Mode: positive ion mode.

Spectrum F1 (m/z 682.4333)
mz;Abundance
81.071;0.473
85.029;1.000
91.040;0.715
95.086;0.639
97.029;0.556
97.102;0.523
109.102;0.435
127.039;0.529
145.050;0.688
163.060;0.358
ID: Small ions: 127.039 C6H7O3+, 109.102 C8H13+, 97.102 C7H13+, 97.029 C5H5O2+, 95.086 C7H11+, 91.040 C3H7O3+, 85.029 C4H5O2+, 81.071 C6H9+. Ranked ion formulas (unconfirmed): C40H60NO8+ 0.44. Retention 9.5 min.

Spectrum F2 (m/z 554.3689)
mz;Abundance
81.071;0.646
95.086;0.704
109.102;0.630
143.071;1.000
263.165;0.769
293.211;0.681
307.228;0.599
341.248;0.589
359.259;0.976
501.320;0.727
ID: Tentative composition C30H52NO8+. Retention 9.5 min.
Fragment ions: 81.071: C6H9+ | 95.086: C7H11+ | 109.102: C8H13+ | 143.071: C7H11O3+ | 263.165: C16H23O3+ | 293.211: C18H29O3+ | 307.228: C19H31O3+ | 359.259: C23H35O3+ (loss of C7H17NO5) | 501.320: C30H45O6+ (loss of 2 H2O + NH3)

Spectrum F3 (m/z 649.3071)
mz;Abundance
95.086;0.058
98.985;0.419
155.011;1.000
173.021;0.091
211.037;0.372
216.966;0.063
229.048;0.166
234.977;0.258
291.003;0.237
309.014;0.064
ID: Small ions: 95.086 C7H11+. Retention 9.5 min.

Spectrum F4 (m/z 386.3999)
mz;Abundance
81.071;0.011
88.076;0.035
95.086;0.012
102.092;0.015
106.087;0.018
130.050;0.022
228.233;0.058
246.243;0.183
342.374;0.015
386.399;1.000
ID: Tentatively didecyl-bis(2-hydroxyethyl)azanium, CCCCCCCCCC[N+](CCO)(CCO)CCCCCCCCCC or a related isomer (C24H52NO2, [M]+). Likely class: Organonitrogen compounds. Retention 9.5 min.
Candidates for C24H52NO2 [M]+, with the chance of each: didecyl-bis(2-hydroxyethyl)azanium, CCCCCCCCCC[N+](CCO)(CCO)CCCCCCCCCC: 70% | something else: 30%
Fragment ions: 81.071: C6H9+ | 88.076: C4H10NO+ | 95.086: C7H11+ | 102.092: C5H12NO+ | 106.087: C4H12NO2+ | 228.233: C14H30NO+ (loss of C10H22O) | 246.243: C14H32NO2+ (loss of C10H20) | 342.374: C22H48NO+ (loss of C2H4O) | 386.399: C24H52NO2+ precursor

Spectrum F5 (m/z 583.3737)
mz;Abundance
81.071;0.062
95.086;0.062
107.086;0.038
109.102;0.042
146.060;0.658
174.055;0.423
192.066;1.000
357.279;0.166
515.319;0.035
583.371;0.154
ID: Likely formula C34H47NO6 ([M+NH4]+, ion C34H51N2O6+). Likely class: Steroids and steroid derivatives. Retention 9.6 min.
Candidates for C34H47NO6 [M+NH4]+, with the chance of each: CC(CCC(=O)O)C1CCC2C3C(O)CC4CC(OC(=O)CC5C(=O)Nc6ccccc65)CCC4(C)C3CCC12C (in silico): 13% | CC(CCC(=O)O)C1CCC2C3CC(O)C4CC(OC(=O)CC5C(=O)Nc6ccccc65)CCC4(C)C3CCC12C (in silico): 7% | something else: 80%
Fragment ions: 81.071: C6H9+ | 95.086: C7H11+ | 109.102: C8H13+ | 146.060: C9H8NO+ | 174.055: C10H8NO2+ | 192.066: C10H10NO3+ | 357.279: C24H37O2+ | 583.371: C34H51N2O6+ precursor

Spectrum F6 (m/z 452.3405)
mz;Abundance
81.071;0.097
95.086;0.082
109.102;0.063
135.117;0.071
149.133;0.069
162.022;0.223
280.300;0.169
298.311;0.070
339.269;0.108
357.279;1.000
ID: Small ions: 149.133 C11H17+, 135.117 C10H15+, 109.102 C8H13+, 95.086 C7H11+, 81.071 C6H9+. Retention 9.6 min.

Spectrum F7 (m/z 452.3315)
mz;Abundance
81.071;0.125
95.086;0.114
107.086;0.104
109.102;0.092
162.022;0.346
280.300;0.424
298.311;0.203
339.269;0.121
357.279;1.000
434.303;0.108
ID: Small ions: 109.102 C8H13+, 107.086 C8H11+, 95.086 C7H11+, 81.071 C6H9+. Ranked ion formulas (unconfirmed): C25H46N3O2S+ 0.15. Retention 9.6 min.

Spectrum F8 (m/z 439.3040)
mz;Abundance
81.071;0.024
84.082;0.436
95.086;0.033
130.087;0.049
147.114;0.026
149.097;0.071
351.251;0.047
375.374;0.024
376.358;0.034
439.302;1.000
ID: Small ions: 149.097 C10H13O+, 147.114 C6H15N2O2+, 130.087 C6H12NO2+, 95.086 C7H11+, 84.082 C5H10N+, 81.071 C6H9+. Often a marker: 84.082 (lysine or pipecolate immonium); isomers are possible. Retention 9.6 min.

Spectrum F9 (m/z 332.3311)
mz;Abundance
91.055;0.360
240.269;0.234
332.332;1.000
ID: [M]+ of C23H42N: Benzyl-dimethyl-tetradecylammonium, CCCCCCCCCCCCCC[N+](C)(C)Cc1ccccc1, or an isomer much like it. Retention 9.6 min.
Candidates for C23H42N [M]+, with the chance of each: Benzyl-dimethyl-tetradecylammonium, CCCCCCCCCCCCCC[N+](C)(C)Cc1ccccc1: 97% | something else: 3%
Fragment ions: 91.055: C7H7+ | 240.269: C16H34N+ (loss of C7H8) | 332.332: C23H42N+ precursor

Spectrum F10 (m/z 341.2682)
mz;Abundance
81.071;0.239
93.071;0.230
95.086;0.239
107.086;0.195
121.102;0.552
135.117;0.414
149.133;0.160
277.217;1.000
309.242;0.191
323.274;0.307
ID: Likely formula C20H36O4 ([M+H]+, ion C20H37O4+). Retention 9.6 min.
Candidates for C20H36O4 [M+H]+, with the chance of each: dimethyl (E)-octadec-9-enedioate, COC(=O)CCCCCCCC=CCCCCCCCC(=O)OC: 35% | something else: 65%
Fragment ions: 81.071: C6H9+ | 93.071: C7H9+ | 95.086: C7H11+ | 107.086: C8H11+ | 121.102: C9H13+ | 135.117: C10H15+ | 149.133: C11H17+ (loss of C9H20O4) | 277.217: C18H29O2+ (loss of C2H8O2) | 309.242: C19H33O3+ (loss of CH4O)

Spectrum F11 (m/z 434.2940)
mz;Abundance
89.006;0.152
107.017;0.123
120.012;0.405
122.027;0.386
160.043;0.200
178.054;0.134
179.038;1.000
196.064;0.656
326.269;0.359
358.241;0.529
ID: Tentatively CCCCCCCCCCCCCCCC(=O)NC(CSCC(O)CO)C(=O)O or a related isomer (C22H43NO5S, [M+H]+). Retention 9.6 min.
Candidates for C22H43NO5S [M+H]+, with the chance of each: CCCCCCCCCCCCCCCC(=O)NC(CSCC(O)CO)C(=O)O: 51% | CCCCCCCCCCCCCCCC(=O)NC(CSC(CO)CO)C(=O)O: 9% | something else: 40%
Fragment ions: 89.006: C3H5OS+ | 107.017: C3H7O2S+ | 120.012: C3H6NO2S+ | 122.027: C3H8NO2S+ | 160.043: C6H10NO2S+ | 178.054: C6H12NO3S+ | 179.038: C6H11O4S+ | 196.064: C6H14NO4S+ | 326.269: C19H36NO3+ (loss of C3H8O2S) | 358.241: C19H36NO3S+ (loss of C3H8O2)

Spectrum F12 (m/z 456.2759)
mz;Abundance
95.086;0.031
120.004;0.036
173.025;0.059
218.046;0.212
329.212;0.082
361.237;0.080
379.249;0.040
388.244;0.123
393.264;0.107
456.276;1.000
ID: Likely formula C22H43NO5S ([M+Na]+, ion C22H43NNaO5S+). Likely class: Carboxylic acids and derivatives. A better scan would help confirm this. Retention 9.6 min.
Candidates for C22H43NO5S [M+Na]+, with the chance of each: CCCCCCCCCCCCCCCC(=O)NC(CSCC(O)CO)C(=O)O: 22% | something else: 78%
Fragment ions: 95.086: C7H11+ | 120.004: C7H4S+• | 329.212: C16H34NaO3S+ (loss of C6H9NO2) | 393.264: C21H38NaO5+ (loss of CH5NS) | 456.276: C22H43NNaO5S+ precursor

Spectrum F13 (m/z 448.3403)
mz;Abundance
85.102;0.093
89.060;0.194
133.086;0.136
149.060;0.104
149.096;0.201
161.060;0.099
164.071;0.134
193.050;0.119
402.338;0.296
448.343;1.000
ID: Composition C27H46NO4+; not identified further. A better scan would help confirm this. Retention 9.6 min.
Fragment ions: 85.102: C6H13+ | 149.060: C9H9O2+ | 149.096: C10H13O+ | 161.060: C10H9O2+ | 164.071: C9H10NO2+ | 193.050: C10H9O4+ | 402.338: C26H44NO2+ (loss of CH2O2) | 448.343: C27H46NO4+ precursor

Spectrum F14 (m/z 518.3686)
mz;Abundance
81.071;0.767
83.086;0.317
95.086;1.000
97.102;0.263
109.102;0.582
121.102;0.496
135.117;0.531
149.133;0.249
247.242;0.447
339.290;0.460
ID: Tentative composition C27H52NO8+. This ion alone may not settle the call. Retention 9.7 min.
Fragment ions: 81.071: C6H9+ | 83.086: C6H11+ | 95.086: C7H11+ | 97.102: C7H13+ | 109.102: C8H13+ | 121.102: C9H13+ | 135.117: C10H15+ | 149.133: C11H17+ | 247.242: C18H31+ | 339.290: C21H39O3+ (loss of C6H13NO5)

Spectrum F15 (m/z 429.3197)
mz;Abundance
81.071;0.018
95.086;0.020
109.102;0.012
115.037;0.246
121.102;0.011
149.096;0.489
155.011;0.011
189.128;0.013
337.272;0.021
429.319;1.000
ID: Likely formula C22H46O6 ([M+Na]+, ion C22H46NaO6+). Retention 9.7 min.
Fragment ions: 95.086: C7H11+ | 115.037: C3H8NaO3+ | 149.096: C10H13O+ | 337.272: C19H38NaO3+ (loss of C3H8O3) | 429.319: C22H46NaO6+ precursor

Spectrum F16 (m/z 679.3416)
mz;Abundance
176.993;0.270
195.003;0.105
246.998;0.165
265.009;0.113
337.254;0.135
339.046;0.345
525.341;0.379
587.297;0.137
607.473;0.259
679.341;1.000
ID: Tentative composition C30H57NaO13P+. Retention 9.7 min.
Fragment ions: 176.993: C3H7NaO5P+ | 195.003: C3H9NaO6P+ | 246.998: C6H9NaO7P+ | 265.009: C6H11NaO8P+ | 337.254: C24H33O+ | 525.341: C27H50NaO8+ (loss of C3H7O5P) | 587.297: C27H49NaO10P+ (loss of C3H8O3) | 679.341: C30H57NaO13P+ precursor

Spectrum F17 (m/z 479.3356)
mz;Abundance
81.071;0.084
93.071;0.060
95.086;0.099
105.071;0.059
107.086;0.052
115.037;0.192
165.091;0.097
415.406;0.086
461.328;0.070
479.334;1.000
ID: Mass differences fit H2O to 461.328. Small ions: 107.086 C8H11+, 105.071 C8H9+, 95.086 C7H11+, 93.071 C7H9+, 81.071 C6H9+. Ranked ion formulas (unconfirmed): C26H48NaO6+ 0.10. Retention 9.7 min.

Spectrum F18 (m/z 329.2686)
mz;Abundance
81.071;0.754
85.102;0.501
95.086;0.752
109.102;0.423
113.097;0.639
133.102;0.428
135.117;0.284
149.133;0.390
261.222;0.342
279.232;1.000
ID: A weak lead: FA 18:1;O2 methyl ester, C19H36O4, [M+H]+. Retention 9.7 min.
Fragment ions: 81.071: C6H9+ | 85.102: C6H13+ | 95.086: C7H11+ | 109.102: C8H13+ | 113.097: C7H13O+ | 133.102: C10H13+ (loss of C9H24O4) | 135.117: C10H15+ (loss of C9H22O4) | 149.133: C11H17+ (loss of C8H20O4) | 261.222: C18H29O+ (loss of CH8O3) | 279.232: C18H31O2+ (loss of CH6O2)

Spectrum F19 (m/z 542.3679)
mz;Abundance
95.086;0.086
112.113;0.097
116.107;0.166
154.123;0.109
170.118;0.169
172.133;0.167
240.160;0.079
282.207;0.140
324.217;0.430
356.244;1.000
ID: Small ions: 116.107 C6H14NO+, 112.113 C7H14N+, 95.086 C7H11+. Ranked ion formulas (unconfirmed): C29H52NO8+ 0.36. Retention 9.7 min.

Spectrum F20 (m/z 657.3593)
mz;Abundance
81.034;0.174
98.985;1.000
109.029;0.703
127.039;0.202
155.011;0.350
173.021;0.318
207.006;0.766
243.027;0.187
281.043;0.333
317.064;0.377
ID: Small ions: 127.039 C6H7O3+, 109.029 C6H5O2+, 81.034 C5H5O+. Ranked ion formulas (unconfirmed): C35H54NaO10+ 0.10. Retention 9.7 min.

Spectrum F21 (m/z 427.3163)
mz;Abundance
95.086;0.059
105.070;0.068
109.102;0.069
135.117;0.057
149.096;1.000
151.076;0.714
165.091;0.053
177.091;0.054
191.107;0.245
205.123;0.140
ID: Small ions: 135.117 C10H15+, 109.102 C8H13+, 105.070 C8H9+, 95.086 C7H11+. Retention 9.7 min.

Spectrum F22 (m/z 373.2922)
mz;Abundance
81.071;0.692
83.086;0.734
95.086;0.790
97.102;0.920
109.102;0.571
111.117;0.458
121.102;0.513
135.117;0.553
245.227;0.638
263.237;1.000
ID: Small ions: 135.117 C10H15+, 121.102 C9H13+, 111.117 C8H15+, 109.102 C8H13+, 97.102 C7H13+, 95.086 C7H11+, 83.086 C6H11+, 81.071 C6H9+. Retention 9.7 min.

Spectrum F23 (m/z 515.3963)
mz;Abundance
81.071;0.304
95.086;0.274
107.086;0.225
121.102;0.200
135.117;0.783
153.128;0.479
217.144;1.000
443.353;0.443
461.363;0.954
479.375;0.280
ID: Mass differences fit 2 H2O to 479.375. Ranked ion formulas (unconfirmed): C29H55O7+ 0.54. Top candidate: [M+H]+ of C29H54O7. Assuming C29H55O7+: fragment formulas: 479.375 C29H51O5+, 461.363 C29H49O4+, 443.353 C29H47O3+, 217.144 C11H21O4+, 153.128 C10H17O+, 135.117 C10H15+, 121.102 C9H13+, 107.086 C8H11+, 95.086 C7H11+, 81.071 C6H9+. Retention 9.8 min.

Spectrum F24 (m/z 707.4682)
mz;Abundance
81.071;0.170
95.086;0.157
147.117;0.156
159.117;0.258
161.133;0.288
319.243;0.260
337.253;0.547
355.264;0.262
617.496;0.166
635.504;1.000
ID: Small ions: 161.133 C12H17+, 159.117 C12H15+, 147.117 C11H15+, 95.086 C7H11+, 81.071 C6H9+. Retention 9.8 min.

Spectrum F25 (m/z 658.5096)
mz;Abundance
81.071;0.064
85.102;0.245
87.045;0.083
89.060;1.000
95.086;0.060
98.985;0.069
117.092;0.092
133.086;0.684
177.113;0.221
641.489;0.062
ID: Tentatively C13-Alcohol-10-ethoxylate, CCCCCCCCCCCCCOCCOCCOCCOCCOCCOCCOCCOCCOCCOCCO or a related isomer (C33H68O11, [M+NH4]+). Retention 9.8 min.
Candidates for C33H68O11 [M+NH4]+, with the chance of each: C13-Alcohol-10-ethoxylate, CCCCCCCCCCCCCOCCOCCOCCOCCOCCOCCOCCOCCOCCOCCO: 41% | CC(C)CCCCCCCCCCOCCOCCOCCOCCOCCOCCOCCOCCOCCOCCO: 5% | something else: 54%
Fragment ions: 81.071: C6H9+ | 85.102: C6H13+ | 87.045: C4H7O2+ | 89.060: C4H9O2+ | 95.086: C7H11+ | 117.092: C6H13O2+ | 133.086: C6H13O3+ | 177.113: C8H17O4+ | 641.489: C33H69O11+ (loss of NH3)

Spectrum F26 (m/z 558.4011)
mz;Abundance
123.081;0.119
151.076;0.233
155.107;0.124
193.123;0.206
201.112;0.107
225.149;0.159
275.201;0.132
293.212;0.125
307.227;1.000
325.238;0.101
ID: Tentative composition C30H56NO8+. Retention 9.8 min.
Fragment ions: 123.081: C8H11O+ | 151.076: C9H11O2+ | 155.107: C9H15O2+ | 193.123: C12H17O2+ | 201.112: C10H17O4+ | 225.149: C13H21O3+ | 275.201: C18H27O2+ | 293.212: C18H29O3+ | 307.227: C19H31O3+ | 325.238: C19H33O4+

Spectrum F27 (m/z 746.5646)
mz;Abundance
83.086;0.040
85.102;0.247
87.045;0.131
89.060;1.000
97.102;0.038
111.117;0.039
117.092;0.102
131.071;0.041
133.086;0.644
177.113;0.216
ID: Tentatively CCCCCCCCCCCCCOCCOCCOCCOCCOCCOCCOCCOCCOCCOCCOCCOCCO or a related isomer (C37H76O13, [M+NH4]+). Retention 9.8 min.
Candidates for C37H76O13 [M+NH4]+, with the chance of each: CCCCCCCCCCCCCOCCOCCOCCOCCOCCOCCOCCOCCOCCOCCOCCOCCO: 37% | CC(C)CCCCCCCCCCOCCOCCOCCOCCOCCOCCOCCOCCOCCOCCOCCOCCO: 4% | something else: 59%
Fragment ions: 83.086: C6H11+ | 85.102: C6H13+ | 87.045: C4H7O2+ | 89.060: C4H9O2+ | 117.092: C6H13O2+ | 131.071: C6H11O3+ | 133.086: C6H13O3+ | 177.113: C8H17O4+

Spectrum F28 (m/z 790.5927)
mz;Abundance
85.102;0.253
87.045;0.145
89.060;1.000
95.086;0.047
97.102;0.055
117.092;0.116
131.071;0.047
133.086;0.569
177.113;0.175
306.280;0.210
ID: Tentative composition C39H84NO14+. Retention 9.8 min.
Fragment ions: 85.102: C6H13+ | 87.045: C4H7O2+ | 89.060: C4H9O2+ | 95.086: C7H11+ | 97.102: C7H13+ | 117.092: C6H13O2+ | 131.071: C6H11O3+ | 133.086: C6H13O3+ | 177.113: C8H17O4+ | 306.280: C20H36NO+

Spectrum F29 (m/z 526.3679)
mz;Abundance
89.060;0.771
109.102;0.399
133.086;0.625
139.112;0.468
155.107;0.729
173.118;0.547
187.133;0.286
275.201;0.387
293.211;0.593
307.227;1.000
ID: Small ions: 133.086 C6H13O3+, 109.102 C8H13+, 89.060 C4H9O2+. Often a marker: 133.086 (polyethylene glycol unit), 89.060 (polyethylene glycol unit); isomers are possible. Retention 9.9 min.

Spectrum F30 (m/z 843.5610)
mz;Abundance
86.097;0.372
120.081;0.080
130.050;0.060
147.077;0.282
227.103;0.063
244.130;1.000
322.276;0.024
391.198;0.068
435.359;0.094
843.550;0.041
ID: Tentative composition C45H75N6O9+. Likely class: Polypeptides. Retention 9.9 min.
Fragment ions: 86.097: C5H12N+ | 120.081: C8H10N+ | 130.050: C5H8NO3+ | 147.077: C5H11N2O3+ | 227.103: C10H15N2O4+ | 244.130: C10H18N3O4+ | 435.359: C26H47N2O3+

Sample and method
Source: Mus musculus
Mass spectrometer: Q Exactive
Study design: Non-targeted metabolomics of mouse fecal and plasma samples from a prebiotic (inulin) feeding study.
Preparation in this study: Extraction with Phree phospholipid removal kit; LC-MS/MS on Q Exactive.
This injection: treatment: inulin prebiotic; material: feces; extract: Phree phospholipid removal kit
Title: Plasma and Fecal Samples
